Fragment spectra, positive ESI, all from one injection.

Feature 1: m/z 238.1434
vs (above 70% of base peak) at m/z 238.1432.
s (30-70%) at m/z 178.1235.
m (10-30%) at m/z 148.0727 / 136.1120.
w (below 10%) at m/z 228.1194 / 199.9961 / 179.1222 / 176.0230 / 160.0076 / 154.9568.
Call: C13H20NO3+; most likely C13H19NO3 as [M+H]+. No structure assigned. This scan alone may not settle the call. Observed at 384 s.
Assigned peaks: 238.1432: precursor; 178.1235: C11H16NO+ (loss of C2H4O2); 136.1120: C9H14N+

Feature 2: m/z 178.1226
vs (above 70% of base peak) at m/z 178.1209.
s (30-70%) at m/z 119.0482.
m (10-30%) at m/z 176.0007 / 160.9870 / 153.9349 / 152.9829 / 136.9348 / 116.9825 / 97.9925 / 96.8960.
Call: Tentative composition C11H16NO+. Observed at 416 s.

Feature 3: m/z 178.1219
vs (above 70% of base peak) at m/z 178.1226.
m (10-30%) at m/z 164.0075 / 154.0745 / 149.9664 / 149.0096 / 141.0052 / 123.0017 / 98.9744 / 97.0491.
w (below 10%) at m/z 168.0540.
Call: Tentative composition C11H16NO+. This scan alone may not settle the call. Observed at 380 s.

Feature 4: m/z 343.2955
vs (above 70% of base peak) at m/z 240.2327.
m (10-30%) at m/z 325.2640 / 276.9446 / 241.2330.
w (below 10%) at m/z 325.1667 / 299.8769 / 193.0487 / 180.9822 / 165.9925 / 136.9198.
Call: Tentative composition C19H39N2O3+. Class: Carboxylic acids and derivatives. Observed at 410 s.
Assigned peaks: 240.2327: C15H30NO+

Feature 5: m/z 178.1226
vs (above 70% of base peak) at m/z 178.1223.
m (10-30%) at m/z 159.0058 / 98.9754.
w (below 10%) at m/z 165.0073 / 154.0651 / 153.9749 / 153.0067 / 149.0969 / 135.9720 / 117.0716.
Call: Ion formula C11H16NO+; adduct and structure open. This scan alone may not settle the call. Observed at 393 s.

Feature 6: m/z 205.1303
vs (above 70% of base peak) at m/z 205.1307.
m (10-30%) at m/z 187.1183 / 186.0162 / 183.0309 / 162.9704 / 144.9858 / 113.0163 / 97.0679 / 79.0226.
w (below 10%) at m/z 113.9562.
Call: Tentative composition C10H18N2NaO+. Another ion of the same compound would help confirm this. Observed at 394 s.

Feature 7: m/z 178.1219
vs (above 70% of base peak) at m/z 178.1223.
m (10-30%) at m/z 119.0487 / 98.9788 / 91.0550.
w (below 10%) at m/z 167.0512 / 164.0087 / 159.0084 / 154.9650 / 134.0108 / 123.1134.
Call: Tentative composition C11H16NO+. Observed at 400 s.

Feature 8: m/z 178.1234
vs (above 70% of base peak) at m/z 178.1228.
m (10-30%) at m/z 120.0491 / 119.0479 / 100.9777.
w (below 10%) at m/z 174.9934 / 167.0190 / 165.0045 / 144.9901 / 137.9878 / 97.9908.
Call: Tentative composition C11H16NO+. This scan alone may not settle the call. Observed at 401 s.

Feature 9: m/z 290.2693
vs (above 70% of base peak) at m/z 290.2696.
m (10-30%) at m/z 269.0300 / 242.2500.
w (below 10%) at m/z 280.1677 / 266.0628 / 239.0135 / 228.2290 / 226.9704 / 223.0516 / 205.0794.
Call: Tentative composition C16H36NO3+. Observed at 415 s.

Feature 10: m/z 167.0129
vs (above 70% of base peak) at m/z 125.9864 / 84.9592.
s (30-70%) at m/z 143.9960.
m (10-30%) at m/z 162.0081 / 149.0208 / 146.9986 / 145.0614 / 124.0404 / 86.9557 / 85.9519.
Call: Reads as calcium adduct ion (CaC5H7N2O2+). This scan alone may not settle the call. Observed at 376 s.

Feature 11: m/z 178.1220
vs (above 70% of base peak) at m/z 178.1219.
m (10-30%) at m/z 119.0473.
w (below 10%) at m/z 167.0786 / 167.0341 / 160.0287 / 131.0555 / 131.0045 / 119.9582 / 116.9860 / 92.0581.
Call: Tentative composition C11H16NO+. This scan alone may not settle the call. Observed at 413 s.

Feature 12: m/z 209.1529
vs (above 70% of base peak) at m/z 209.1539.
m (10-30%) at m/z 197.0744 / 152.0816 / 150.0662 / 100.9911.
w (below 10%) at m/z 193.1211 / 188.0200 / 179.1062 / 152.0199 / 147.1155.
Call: Tentative composition C13H21O2+. May be an in-source fragment. Observed at 417 s.

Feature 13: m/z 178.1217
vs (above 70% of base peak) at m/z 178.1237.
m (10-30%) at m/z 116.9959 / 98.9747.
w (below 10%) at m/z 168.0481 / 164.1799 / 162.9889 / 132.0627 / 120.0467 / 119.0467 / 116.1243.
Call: Ion formula C11H16NO+; adduct and structure open. This scan alone may not settle the call. Observed at 362 s.

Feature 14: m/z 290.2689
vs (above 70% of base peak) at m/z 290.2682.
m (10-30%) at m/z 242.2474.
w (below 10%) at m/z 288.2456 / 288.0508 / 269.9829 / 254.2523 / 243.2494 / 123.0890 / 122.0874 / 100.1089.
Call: Tentative composition C16H36NO3+. Observed at 414 s.
Assigned peaks: 290.2682: precursor; 242.2474: C15H32NO+ (loss of CH4O2)

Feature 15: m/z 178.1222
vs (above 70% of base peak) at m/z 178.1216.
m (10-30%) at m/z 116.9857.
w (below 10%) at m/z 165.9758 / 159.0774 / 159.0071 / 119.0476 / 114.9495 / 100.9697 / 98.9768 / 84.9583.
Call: Ion formula C11H16NO+; adduct and structure open. This scan alone may not settle the call. Observed at 360 s.

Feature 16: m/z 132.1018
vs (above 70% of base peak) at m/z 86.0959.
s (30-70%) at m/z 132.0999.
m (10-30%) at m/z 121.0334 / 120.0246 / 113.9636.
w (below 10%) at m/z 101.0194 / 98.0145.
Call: C6H14NO2+; most likely C6H13NO2 as [M+H]+. No structure assigned. Class: Carboxylic acids and derivatives. This scan alone may not settle the call. Observed at 414 s.
Structure candidates for C6H13NO2 [M+H]+, most likely first: Isoleucine, CCC(C)C(N)C(=O)O 0.11; Leucine, CC(C)CC(N)C(=O)O 0.05; none of these 0.84
Assigned peaks: 86.0959: C5H12N+ (loss of CH2O2)

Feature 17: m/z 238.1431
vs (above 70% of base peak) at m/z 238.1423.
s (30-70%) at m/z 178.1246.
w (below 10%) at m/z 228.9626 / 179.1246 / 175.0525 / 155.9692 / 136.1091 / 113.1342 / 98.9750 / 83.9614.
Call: Tentative composition C13H20NO3+. This scan alone may not settle the call. Observed at 385 s.

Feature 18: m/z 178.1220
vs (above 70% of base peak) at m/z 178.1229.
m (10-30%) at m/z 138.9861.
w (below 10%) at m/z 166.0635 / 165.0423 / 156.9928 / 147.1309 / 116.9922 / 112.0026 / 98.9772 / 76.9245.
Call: Tentative composition C11H16NO+. This scan alone may not settle the call. Observed at 350 s.

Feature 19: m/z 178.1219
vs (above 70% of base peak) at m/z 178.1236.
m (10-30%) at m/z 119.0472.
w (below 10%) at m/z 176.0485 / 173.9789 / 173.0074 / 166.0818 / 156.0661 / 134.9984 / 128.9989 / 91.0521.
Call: Ion formula C11H16NO+; adduct and structure open. This scan alone may not settle the call. Observed at 368 s.

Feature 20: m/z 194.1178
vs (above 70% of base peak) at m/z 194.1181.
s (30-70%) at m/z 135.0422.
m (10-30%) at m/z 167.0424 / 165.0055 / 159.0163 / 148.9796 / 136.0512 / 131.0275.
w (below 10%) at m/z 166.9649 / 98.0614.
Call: Tentative composition C11H16NO2+. Much of the strong signal is not assigned to this ion. Observed at 416 s.

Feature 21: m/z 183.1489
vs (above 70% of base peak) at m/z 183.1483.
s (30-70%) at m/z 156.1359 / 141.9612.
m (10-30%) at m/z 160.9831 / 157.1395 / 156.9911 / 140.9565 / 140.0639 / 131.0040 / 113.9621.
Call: Tentative composition C10H19N2O+. This scan alone may not settle the call. Much of the strong signal is not assigned to this ion. Observed at 350 s.

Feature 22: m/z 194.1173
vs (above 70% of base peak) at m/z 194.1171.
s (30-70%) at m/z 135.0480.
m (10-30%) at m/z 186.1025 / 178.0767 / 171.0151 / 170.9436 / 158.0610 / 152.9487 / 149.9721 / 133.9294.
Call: Tentative composition C11H16NO2+. Much of the strong signal is not assigned to this ion. Observed at 383 s.

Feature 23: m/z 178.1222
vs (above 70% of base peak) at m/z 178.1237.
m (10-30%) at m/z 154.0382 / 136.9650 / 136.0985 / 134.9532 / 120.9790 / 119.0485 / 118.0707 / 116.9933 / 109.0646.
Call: Tentative composition C11H16NO+. This scan alone may not settle the call. Observed at 358 s.

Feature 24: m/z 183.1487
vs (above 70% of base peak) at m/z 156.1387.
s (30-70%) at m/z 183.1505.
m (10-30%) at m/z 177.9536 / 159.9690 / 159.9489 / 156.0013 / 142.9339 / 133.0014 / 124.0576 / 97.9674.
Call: Tentative composition C10H19N2O+. This scan alone may not settle the call. Observed at 357 s.

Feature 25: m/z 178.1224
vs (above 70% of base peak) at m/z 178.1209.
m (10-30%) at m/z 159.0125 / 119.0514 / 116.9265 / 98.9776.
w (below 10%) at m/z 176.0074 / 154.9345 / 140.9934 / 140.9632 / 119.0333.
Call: Tentative composition C11H16NO+. This scan alone may not settle the call. Observed at 379 s.

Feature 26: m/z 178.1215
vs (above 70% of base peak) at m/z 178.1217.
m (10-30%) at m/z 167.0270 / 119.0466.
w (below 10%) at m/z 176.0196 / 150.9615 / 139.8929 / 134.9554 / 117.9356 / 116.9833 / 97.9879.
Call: Tentative composition C11H16NO+. This scan alone may not settle the call. Observed at 377 s.

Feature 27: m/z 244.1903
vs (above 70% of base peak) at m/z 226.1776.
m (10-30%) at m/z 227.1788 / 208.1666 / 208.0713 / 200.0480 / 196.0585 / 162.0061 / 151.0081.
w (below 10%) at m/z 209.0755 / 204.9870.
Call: Ion formula C13H26NO3+; adduct and structure open. Observed at 362 s.

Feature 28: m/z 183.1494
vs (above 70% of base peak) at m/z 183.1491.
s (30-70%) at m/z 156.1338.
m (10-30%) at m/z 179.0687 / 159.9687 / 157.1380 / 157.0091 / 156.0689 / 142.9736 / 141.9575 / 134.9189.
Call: Tentative composition C10H19N2O+. This scan alone may not settle the call. Much of the strong signal is not assigned to this ion. Observed at 367 s.

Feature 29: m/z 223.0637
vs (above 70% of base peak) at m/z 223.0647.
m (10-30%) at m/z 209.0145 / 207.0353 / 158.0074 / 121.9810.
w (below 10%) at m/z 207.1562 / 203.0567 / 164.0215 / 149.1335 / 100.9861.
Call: Precursor loses HF to 203.0567. Observed at 388 s.

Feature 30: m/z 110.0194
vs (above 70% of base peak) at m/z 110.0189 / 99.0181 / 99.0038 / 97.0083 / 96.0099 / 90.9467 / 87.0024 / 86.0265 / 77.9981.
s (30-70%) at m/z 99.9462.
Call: Reads as magnesium adduct ion (MgC2H7O2Na+). This scan alone may not settle the call. Observed at 354 s.

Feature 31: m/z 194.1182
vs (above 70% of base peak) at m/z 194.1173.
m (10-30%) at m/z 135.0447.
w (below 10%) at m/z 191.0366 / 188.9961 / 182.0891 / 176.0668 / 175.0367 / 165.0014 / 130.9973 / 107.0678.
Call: Tentative composition C11H16NO2+. This scan alone may not settle the call. Observed at 415 s.

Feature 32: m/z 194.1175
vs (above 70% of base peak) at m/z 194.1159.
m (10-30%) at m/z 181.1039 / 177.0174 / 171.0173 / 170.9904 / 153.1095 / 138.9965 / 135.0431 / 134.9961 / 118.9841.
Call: Tentative composition C11H16NO2+. Observed at 379 s.

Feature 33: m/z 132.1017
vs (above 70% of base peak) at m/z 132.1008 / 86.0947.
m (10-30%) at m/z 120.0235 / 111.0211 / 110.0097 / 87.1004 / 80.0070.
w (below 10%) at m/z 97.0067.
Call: Tentative composition C6H14NO2+. This scan alone may not settle the call. Observed at 415 s.

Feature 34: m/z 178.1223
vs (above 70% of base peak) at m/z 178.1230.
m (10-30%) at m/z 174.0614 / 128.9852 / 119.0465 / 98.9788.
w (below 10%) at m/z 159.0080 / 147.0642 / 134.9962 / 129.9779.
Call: Ion formula C11H16NO+; adduct and structure open. This scan alone may not settle the call. Observed at 355 s.

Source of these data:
Acquired on: maXis
This injection: run type: blank
Title: CalTech murine model autism study
